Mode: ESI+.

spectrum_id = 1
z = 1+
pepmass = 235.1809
86.097/100.0 C5H12N+
235.180/30.6 precursor
72.081/24.5 C4H10N+
160.076/17.7
55.935/11.5
217.003/9.7
118.086/9.6
72.938/8.9
90.948/8.5
190.144/7.6
189.956/7.2
146.060/7.1
220.906/6.9
88.076/5.3 C4H10NO+
118.942/5.0
58.066/4.8 C3H8N+
176.985/4.7
216.978/4.7
110.071/4.4
132.995/4.1
217.951/4.1
158.974/3.8
174.992/3.7
192.911/3.6
220.884/3.6
190.018/3.4
179.107/3.4
71.930/3.2
$$$$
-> Ion C14H23N2O+, likely [M+H]+ of C14H22N2O; structure open. Class: Carboxylic acids and derivatives. The spectrum may be mixed. RT = 169 s Energy setting: 40.

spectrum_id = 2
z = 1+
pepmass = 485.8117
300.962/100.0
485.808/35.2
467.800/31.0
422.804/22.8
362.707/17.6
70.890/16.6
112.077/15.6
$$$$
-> Reads as inorganic or metal-containing ion. A better scan would help confirm this. RT = 168 s Energy setting: 40.

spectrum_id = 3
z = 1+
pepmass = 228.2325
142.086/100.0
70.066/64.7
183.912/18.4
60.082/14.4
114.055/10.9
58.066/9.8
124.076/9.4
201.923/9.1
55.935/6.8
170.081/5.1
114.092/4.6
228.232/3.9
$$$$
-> Small ions: 70.066 C4H8N+, 60.082 C3H10N+, 58.066 C3H8N+. The spectrum may be mixed. RT = 170 s Energy setting: 40.

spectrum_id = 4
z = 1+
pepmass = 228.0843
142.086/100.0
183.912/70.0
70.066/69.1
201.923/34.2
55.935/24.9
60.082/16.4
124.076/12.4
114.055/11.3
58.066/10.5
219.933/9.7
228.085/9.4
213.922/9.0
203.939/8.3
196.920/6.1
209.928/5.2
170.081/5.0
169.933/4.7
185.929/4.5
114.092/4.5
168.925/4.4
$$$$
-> Small ions: 114.055 C5H8NO2+, 70.066 C4H8N+, 60.082 C3H10N+, 58.066 C3H8N+. The spectrum may be mixed. RT = 170 s Energy setting: 40.

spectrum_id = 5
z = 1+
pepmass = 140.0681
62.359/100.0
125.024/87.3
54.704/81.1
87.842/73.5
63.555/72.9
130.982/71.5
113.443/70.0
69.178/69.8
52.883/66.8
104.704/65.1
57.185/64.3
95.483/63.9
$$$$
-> Tentative composition C5H11NNaO2+. Possibly formed in the source. Much of the strong signal is not assigned to this ion. RT = 171 s Energy setting: 40.

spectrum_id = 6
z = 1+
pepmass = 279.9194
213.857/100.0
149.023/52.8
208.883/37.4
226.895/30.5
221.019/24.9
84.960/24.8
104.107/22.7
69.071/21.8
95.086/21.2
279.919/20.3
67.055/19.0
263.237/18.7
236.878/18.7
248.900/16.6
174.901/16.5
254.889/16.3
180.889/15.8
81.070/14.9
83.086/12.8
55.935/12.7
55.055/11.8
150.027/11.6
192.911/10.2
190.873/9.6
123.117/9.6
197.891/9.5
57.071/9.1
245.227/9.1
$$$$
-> Small ions: 69.071 C5H9+, 67.055 C5H7+, 57.071 C4H9+. The spectrum may be mixed. RT = 168 s Energy setting: 40.

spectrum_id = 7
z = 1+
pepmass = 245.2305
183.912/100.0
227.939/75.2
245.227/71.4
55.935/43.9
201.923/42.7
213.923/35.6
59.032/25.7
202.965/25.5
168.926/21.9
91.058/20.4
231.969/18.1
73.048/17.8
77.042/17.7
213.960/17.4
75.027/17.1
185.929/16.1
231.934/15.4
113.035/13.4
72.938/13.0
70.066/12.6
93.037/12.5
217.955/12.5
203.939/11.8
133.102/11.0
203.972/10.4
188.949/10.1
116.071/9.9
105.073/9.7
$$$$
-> Not annotated. The spectrum may be mixed. RT = 171 s Energy setting: 40.

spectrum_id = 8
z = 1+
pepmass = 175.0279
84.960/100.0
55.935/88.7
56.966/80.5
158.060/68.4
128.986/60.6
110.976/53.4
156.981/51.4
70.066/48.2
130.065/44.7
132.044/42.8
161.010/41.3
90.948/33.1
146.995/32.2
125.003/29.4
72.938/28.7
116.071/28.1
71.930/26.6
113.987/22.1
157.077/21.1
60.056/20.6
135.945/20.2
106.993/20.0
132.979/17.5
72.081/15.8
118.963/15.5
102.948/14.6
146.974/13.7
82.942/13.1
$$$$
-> Reads as inorganic or metal-containing ion. A better scan would help confirm this. The spectrum may be mixed. RT = 170 s Energy setting: 40.

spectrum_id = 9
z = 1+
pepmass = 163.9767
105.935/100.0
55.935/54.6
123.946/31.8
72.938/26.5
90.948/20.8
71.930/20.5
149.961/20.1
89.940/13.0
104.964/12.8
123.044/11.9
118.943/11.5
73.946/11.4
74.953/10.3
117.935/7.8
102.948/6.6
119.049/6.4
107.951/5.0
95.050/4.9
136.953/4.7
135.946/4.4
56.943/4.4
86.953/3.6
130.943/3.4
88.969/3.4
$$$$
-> Reads as inorganic or metal-containing ion. RT = 171 s Energy setting: 40.

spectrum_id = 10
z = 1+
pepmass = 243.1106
155.034/100.0 C8H6NNaO+•
217.234/89.7
183.029/86.8
184.912/52.6
55.935/44.0
197.045/34.8
58.066/29.1 C3H8N+
111.044/28.3 C6H7O2+
181.050/26.0
228.939/25.4
84.081/24.4 C5H10N+
179.081/17.2 C9H11N2O2+ (C3H5Na lost)
198.102/17.0
116.966/16.5
127.038/14.5
183.912/13.8
210.930/13.4
158.976/12.2
81.070/11.9 C6H9+
197.922/11.8
84.960/11.6
55.055/11.4 C4H7+
202.922/11.2
59.069/11.1
144.961/11.1
179.034/11.1
143.148/10.9
103.083/10.1
$$$$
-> Ion C12H16N2NaO2+, likely [M+Na]+ of C12H16N2O2; structure open. This ion alone may not settle the call. The spectrum may be mixed. RT = 171 s Energy setting: 40.

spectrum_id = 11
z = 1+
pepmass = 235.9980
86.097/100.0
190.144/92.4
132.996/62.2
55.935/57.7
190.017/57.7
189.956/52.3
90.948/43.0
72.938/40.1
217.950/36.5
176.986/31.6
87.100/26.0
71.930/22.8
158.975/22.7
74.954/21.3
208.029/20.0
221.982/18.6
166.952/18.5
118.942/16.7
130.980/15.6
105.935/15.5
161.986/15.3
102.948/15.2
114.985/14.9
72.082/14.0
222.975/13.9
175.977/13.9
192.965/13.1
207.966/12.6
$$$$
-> Reads as inorganic or metal-containing ion. The spectrum may be mixed. RT = 171 s Energy setting: 40.

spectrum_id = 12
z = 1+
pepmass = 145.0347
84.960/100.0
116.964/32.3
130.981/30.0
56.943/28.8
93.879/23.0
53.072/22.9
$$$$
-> Reads as inorganic or metal-containing ion. The spectrum may be mixed. RT = 171 s Energy setting: 40.

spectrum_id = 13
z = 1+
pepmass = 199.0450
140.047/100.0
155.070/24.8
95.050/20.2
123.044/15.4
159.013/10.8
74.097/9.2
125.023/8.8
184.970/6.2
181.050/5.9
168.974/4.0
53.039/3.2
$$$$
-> No annotation. The spectrum may be mixed. RT = 170 s Energy setting: 40.

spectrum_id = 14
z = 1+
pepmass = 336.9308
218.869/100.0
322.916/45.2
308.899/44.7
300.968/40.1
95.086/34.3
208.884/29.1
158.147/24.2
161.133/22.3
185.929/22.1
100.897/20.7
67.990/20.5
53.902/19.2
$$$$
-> Reads as inorganic or metal-containing ion. The spectrum may be mixed. RT = 169 s Energy setting: 40.

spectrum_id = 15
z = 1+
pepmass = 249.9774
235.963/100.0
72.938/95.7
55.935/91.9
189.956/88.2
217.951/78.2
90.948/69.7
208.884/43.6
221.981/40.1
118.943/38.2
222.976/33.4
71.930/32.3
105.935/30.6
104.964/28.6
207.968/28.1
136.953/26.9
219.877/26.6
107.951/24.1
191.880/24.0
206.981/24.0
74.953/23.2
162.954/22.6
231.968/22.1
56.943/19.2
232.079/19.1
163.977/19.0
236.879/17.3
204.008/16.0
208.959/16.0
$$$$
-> Reads as inorganic or metal-containing ion. RT = 172 s Energy setting: 40.

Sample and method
Organism or sample type: Triticum aestivum
Instrument: Thermo Q Exactive HF-X Orbitrap
This injection: extract: 80% methanol; strain: Zhoumai 22; material: grain; method: positive polarity, C18; chromatography: Reversed phase; Thermo Hypersil GOLD C18 (100 x 2.1mm, 1.9um); sample source: wheat grains
Study: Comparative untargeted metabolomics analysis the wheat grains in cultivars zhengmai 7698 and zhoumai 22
